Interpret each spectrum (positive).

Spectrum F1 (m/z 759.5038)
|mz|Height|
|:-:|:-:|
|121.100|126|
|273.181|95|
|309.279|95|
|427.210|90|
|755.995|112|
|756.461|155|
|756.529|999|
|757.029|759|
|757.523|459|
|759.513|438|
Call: Low-mass fragments fit 121.100 C9H13+. No formula scored well. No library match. Eluted at 9.3 min.

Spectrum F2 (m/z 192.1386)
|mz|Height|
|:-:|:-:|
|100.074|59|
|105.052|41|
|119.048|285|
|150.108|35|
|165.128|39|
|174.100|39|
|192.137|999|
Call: The ion is C12H18NO+. A better scan would help confirm this. Eluted at 8.7 min.
Fragment ions: 192.137 precursor; 119.048 C8H7O+

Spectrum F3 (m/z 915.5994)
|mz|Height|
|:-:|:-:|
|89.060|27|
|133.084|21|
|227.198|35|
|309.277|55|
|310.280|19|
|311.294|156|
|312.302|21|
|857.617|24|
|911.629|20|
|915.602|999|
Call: Low-mass fragments fit 89.060 C4H9O2+. Often a marker: 89.060 (polyethylene glycol unit); isomers are possible. No formula scored well. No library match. Eluted at 7.8 min.
